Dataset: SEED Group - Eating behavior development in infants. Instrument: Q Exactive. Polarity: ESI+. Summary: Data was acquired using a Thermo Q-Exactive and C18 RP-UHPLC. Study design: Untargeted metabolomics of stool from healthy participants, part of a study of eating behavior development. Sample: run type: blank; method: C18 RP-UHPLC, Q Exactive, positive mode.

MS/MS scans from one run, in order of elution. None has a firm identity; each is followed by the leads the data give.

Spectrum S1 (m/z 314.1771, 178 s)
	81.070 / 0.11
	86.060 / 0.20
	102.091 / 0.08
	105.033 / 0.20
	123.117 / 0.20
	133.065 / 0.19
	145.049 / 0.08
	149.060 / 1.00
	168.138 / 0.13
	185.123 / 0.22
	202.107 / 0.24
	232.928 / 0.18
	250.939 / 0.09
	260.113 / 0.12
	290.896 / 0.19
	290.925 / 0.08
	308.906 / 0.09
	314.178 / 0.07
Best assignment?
Formula candidates: C16H28NO3S+ (score 0.15, explains 57%). Fragments with one fitting formula: 168.138 C10H18NO+, 123.117 C9H15+, 102.091 C5H12NO+, 86.060 C4H8NO+, 81.070 C6H9+.

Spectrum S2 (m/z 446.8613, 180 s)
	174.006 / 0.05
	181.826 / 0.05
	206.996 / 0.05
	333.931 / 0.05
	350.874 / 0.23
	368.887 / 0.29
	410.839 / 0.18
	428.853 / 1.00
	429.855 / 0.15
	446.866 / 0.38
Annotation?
Reads as inorganic or metal-containing ion. Confidence 0.80.

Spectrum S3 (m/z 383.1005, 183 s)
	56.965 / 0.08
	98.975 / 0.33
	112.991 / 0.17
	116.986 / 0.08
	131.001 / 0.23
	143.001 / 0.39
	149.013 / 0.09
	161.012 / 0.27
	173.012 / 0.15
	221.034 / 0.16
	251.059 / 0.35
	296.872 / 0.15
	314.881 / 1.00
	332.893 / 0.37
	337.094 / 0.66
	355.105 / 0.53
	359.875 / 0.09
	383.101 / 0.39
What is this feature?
Neutral losses: CO to 355.105, CH2O2 to 337.094, C5H8O4 to 251.059.

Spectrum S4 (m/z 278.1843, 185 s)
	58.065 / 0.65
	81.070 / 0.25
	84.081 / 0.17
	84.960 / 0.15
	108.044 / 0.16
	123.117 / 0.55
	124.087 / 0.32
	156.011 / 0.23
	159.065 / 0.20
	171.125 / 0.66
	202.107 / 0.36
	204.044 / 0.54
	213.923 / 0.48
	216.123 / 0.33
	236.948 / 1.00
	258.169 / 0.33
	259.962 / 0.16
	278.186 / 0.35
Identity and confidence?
Fragments with one fitting formula: 124.087 C6H10N3+, 123.117 C9H15+, 84.081 C5H10N+, 81.070 C6H9+, 58.065 C3H8N+. Commonly read as 84.081 (lysine or pipecolate immonium), though other structures fit.

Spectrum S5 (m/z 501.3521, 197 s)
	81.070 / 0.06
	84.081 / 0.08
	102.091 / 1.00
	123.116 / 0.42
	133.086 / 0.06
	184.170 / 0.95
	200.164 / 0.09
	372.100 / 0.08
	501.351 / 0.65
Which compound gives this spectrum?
Formula candidates: C26H49N2O7+ (score 0.58, explains 93%). Assuming C26H49N2O7+: peaks explained: 200.164 C11H22NO2+, 184.170 C11H22NO+, 123.116 C9H15+, 102.091 C5H12NO+, 84.081 C5H10N+, 81.070 C6H9+.

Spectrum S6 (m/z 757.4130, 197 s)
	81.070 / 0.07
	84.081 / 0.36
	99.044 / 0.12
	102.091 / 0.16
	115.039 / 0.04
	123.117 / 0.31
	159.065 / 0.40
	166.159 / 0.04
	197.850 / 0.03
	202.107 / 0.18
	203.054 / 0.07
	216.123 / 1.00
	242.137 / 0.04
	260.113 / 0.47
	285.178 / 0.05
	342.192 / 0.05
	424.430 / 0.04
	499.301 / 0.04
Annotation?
Fragments with one fitting formula: 159.065 C7H11O4+, 123.117 C9H15+, 102.091 C5H12NO+, 99.044 C5H7O2+, 84.081 C5H10N+, 81.070 C6H9+. Commonly read as 84.081 (lysine or pipecolate immonium), though other structures fit.

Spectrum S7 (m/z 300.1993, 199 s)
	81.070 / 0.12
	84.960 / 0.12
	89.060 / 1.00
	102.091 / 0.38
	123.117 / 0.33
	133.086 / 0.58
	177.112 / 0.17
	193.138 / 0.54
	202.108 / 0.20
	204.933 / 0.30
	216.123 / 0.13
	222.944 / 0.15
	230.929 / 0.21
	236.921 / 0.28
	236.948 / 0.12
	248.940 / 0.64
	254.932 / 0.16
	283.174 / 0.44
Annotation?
Neutral losses: NH3 to 283.174. Fragments with one fitting formula: 123.117 C9H15+, 102.091 C5H12NO+, 89.060 C4H9O2+, 81.070 C6H9+. Commonly read as 89.060 (polyethylene glycol unit), though other structures fit.

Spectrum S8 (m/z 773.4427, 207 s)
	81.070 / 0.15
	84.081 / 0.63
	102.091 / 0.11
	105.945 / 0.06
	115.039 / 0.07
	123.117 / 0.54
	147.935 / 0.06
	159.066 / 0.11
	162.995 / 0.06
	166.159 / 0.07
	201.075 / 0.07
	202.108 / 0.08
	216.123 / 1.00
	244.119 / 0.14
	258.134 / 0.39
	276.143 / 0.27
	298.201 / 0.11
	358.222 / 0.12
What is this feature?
Fragments with one fitting formula: 166.159 C11H20N+, 123.117 C9H15+, 115.039 C5H7O3+, 102.091 C5H12NO+, 84.081 C5H10N+, 81.070 C6H9+. Commonly read as 84.081 (lysine or pipecolate immonium), though other structures fit.
